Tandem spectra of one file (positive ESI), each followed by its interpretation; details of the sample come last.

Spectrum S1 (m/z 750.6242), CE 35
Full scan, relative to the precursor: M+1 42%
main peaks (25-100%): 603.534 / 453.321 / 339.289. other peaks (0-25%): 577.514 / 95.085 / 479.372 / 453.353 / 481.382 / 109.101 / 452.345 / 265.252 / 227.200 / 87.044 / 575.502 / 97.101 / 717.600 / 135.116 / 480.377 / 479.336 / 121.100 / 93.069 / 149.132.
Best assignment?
Tentative composition C45H84NO7+. tR 8.7 min.
Peak formulas, by exact mass: 87.044 = C4H7O2+; 93.069 = C7H9+; 95.085 = C7H11+; 97.101 = C7H13+; 109.101 = C8H13+; 121.100 = C9H13+; 135.116 = C10H15+; 149.132 = C11H17+; 227.200 = C14H27O2+; 265.252 = C18H33O+; 339.289 = C21H39O3+; 453.321 = C26H45O6+; 479.336 = C28H47O6+; 479.372 = C29H51O5+; 575.502 = C37H67O4+; 603.534 = C39H71O4+

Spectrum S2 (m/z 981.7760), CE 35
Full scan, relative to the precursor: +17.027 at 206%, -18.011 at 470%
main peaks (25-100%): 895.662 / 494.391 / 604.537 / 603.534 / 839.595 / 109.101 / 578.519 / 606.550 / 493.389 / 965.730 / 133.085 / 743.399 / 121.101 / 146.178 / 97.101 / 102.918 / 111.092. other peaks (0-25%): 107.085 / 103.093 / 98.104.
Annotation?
Low-mass fragments fit 121.101 C9H13+, 111.092 C6H11N2+, 109.101 C8H13+, 107.085 C8H11+, 97.101 C7H13+. tR 9.0 min.

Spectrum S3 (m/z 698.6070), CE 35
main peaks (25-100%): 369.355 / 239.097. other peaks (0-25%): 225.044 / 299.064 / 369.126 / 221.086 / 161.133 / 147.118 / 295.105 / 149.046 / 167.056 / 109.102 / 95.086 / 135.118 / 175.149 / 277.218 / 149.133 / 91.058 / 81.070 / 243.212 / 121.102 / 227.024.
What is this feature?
Tentative composition C45H80NO4+. A better scan would help confirm this. The spectrum may be mixed. tR 9.2 min.

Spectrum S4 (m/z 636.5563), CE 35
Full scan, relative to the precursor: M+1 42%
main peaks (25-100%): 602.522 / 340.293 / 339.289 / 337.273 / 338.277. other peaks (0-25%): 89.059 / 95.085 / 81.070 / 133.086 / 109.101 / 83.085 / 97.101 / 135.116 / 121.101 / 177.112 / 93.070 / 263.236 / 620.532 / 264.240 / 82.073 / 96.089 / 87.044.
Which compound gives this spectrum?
Ion formula C39H74NO5+; adduct and structure open. tR 8.6 min.

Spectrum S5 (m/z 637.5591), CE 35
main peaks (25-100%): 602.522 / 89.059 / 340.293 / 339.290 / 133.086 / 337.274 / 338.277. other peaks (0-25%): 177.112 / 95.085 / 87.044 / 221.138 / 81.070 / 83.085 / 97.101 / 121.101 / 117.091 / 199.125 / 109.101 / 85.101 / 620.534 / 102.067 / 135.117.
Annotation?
Ion formula C39H74NO5+; adduct and structure open. Likely class: Glycerolipids. The selected precursor is its M+1 isotope peak. (p = 0.93) The spectrum may be mixed. tR 8.7 min.

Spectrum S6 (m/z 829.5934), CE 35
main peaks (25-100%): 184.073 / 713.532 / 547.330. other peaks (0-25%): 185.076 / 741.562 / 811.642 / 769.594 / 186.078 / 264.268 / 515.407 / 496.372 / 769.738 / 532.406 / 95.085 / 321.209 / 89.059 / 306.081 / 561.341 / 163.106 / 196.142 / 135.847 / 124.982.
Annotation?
Low-mass fragments fit 95.085 C7H11+, 89.059 C4H9O2+. The spectrum may be mixed. tR 9.2 min.

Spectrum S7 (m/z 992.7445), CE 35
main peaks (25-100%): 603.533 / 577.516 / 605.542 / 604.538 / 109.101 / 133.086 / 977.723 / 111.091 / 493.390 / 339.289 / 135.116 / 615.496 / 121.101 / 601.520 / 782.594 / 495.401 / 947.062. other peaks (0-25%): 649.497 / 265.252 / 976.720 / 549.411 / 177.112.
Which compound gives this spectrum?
Tentative composition C61H103NO7P+. (p = 0.52) The spectrum may be mixed. tR 9.3 min.
Peak formulas, by exact mass: 109.101 = C8H13+; 121.101 = C9H13+; 135.116 = C10H15+; 265.252 = C18H33O+; 339.289 = C21H39O3+; 493.390 = C33H51NO2+•; 577.516 = C37H69O4+; 603.533 = C39H71O4+; 977.723 = C60H100NO7P+•

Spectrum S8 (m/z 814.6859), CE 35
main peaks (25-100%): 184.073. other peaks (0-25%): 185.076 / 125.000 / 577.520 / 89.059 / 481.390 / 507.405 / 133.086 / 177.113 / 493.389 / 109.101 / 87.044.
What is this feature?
Likely the lipid SM 42:2;O2 (C47H93N2O6P, [M+H]+). The selected precursor is its M+1 isotope peak. (p = 0.84) The spectrum may be mixed. tR 9.1 min.

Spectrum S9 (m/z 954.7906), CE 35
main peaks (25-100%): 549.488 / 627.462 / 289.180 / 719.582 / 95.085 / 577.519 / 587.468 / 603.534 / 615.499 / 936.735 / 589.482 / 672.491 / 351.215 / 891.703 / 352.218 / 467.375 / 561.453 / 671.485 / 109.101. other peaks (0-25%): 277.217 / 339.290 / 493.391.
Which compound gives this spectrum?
Low-mass fragments fit 109.101 C8H13+, 95.085 C7H11+. The spectrum may be mixed. tR 9.4 min.

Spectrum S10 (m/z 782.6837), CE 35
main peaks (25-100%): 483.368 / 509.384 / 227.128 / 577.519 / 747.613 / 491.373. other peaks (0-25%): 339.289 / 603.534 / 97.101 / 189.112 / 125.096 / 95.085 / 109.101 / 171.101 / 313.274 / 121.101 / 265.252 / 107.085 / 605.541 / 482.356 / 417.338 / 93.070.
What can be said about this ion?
Low-mass fragments fit 171.101 C9H15O3+, 125.096 C8H13O+, 121.101 C9H13+, 109.101 C8H13+, 107.085 C8H11+, 97.101 C7H13+, 95.085 C7H11+, 93.070 C7H9+. The spectrum may be mixed. tR 9.0 min.

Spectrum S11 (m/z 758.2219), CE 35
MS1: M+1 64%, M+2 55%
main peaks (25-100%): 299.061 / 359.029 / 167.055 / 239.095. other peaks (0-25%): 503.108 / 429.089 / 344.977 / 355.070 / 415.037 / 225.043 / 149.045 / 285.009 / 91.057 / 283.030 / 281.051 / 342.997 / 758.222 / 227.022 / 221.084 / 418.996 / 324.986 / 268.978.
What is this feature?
Reads as siloxane background ion. (p = 0.95). tR 9.0 min.

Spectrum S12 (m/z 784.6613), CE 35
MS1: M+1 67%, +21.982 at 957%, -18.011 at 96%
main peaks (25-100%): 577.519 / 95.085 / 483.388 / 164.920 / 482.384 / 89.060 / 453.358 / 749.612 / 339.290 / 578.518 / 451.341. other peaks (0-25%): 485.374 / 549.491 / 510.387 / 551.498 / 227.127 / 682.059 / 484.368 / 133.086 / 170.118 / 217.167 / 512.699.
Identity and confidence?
Low-mass fragments fit 95.085 C7H11+, 89.060 C4H9O2+. tR 8.6 min.

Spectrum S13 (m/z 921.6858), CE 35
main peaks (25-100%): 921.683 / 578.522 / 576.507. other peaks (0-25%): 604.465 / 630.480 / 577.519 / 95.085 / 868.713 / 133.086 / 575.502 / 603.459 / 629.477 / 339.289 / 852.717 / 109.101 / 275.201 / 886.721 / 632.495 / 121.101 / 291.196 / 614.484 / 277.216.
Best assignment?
Low-mass fragments fit 121.101 C9H13+, 109.101 C8H13+, 95.085 C7H11+. The spectrum may be mixed. tR 9.0 min.

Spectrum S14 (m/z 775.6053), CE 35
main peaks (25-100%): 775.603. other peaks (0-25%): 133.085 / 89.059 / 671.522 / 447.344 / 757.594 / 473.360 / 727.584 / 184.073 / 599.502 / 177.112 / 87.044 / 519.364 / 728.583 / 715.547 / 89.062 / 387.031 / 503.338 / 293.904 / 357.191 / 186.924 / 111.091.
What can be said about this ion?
Precursor loses H2O to 757.594. Low-mass fragments fit 111.091 C6H11N2+, 89.059 C4H9O2+, 87.044 C4H7O2+. The spectrum may be mixed. tR 9.0 min.

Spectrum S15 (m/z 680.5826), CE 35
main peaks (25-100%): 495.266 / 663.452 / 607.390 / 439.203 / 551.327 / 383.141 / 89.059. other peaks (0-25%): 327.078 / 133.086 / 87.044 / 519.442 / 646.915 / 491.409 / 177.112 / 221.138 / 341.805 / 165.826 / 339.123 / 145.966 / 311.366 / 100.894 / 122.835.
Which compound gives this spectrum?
Tentative composition C41H78NO6+. Some main peaks are unassigned, so the spectrum may be mixed. tR 9.4 min.

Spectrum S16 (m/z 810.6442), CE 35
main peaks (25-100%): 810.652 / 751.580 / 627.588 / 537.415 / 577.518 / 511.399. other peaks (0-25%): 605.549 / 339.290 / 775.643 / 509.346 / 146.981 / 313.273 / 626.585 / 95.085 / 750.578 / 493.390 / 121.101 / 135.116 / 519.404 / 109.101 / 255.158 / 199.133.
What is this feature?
Low-mass fragments fit 135.116 C10H15+, 121.101 C9H13+, 109.101 C8H13+, 95.085 C7H11+. The spectrum may be mixed. tR 9.0 min.

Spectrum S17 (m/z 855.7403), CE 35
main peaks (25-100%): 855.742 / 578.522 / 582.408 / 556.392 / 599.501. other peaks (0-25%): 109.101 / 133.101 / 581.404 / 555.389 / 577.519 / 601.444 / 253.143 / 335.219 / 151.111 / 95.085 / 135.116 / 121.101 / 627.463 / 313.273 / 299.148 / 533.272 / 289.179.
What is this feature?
Low-mass fragments fit 151.111 C10H15O+, 135.116 C10H15+, 121.101 C9H13+, 109.101 C8H13+, 95.085 C7H11+. The spectrum may be mixed. tR 8.7 min.

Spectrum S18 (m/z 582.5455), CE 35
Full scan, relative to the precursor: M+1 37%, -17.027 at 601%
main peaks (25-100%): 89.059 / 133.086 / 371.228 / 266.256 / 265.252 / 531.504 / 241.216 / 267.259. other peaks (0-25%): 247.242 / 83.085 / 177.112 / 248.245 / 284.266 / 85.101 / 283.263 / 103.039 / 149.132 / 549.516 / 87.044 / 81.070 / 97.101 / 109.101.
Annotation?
C36H72NO4+; most likely C36H68O4 as [M+NH4]+. No structure assigned. Likely class: Fatty Acyls. Another ion of the same compound would help confirm this. (p = 0.71). tR 8.9 min.
Peak formulas, by exact mass: 81.070 = C6H9+; 83.085 = C6H11+; 85.101 = C6H13+; 87.044 = C4H7O2+; 97.101 = C7H13+; 103.039 = C4H7O3+; 109.101 = C8H13+; 149.132 = C11H17+; 241.216 = C15H29O2+; 247.242 = C18H31+; 265.252 = C18H33O+; 283.263 = C18H35O2+

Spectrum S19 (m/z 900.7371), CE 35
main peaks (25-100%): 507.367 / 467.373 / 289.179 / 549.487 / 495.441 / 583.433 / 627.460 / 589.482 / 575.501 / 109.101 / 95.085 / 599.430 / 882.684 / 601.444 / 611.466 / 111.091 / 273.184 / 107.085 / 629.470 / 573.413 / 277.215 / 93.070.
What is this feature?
Low-mass fragments fit 111.091 C6H11N2+, 109.101 C8H13+, 107.085 C8H11+, 95.085 C7H11+, 93.070 C7H9+. tR 8.7 min.

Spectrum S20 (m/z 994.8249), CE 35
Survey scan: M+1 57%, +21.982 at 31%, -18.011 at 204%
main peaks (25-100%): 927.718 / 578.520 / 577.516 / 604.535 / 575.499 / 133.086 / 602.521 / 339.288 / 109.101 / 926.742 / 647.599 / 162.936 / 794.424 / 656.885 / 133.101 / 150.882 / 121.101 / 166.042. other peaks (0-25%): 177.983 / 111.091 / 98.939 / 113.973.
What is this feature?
Low-mass fragments fit 121.101 C9H13+, 111.091 C6H11N2+, 109.101 C8H13+. tR 8.8 min.

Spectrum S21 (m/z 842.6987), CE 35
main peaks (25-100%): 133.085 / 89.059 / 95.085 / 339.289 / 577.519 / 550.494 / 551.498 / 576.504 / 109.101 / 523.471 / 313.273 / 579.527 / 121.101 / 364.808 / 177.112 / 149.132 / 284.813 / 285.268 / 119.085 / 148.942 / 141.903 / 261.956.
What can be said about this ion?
Low-mass fragments fit 149.132 C11H17+, 121.101 C9H13+, 119.085 C9H11+, 109.101 C8H13+, 95.085 C7H11+, 89.059 C4H9O2+. The spectrum may be mixed. tR 8.7 min.

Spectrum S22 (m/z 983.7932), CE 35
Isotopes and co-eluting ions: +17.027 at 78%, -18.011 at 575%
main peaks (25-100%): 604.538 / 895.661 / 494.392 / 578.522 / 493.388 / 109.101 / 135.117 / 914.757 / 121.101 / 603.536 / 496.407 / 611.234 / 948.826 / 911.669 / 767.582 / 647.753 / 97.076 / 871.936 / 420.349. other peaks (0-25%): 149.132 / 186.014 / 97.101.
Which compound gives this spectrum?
Low-mass fragments fit 149.132 C11H17+, 135.117 C10H15+, 121.101 C9H13+, 109.101 C8H13+, 97.101 C7H13+, 97.076 C5H9N2+. tR 9.1 min.

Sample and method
Instrument: Obitrap ID-X Tribrid
Study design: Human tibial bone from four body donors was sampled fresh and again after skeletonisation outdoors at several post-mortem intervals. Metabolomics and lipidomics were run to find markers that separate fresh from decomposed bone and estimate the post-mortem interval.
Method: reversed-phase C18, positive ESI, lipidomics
Run type: pooled QC
This injection: material: Bone
Data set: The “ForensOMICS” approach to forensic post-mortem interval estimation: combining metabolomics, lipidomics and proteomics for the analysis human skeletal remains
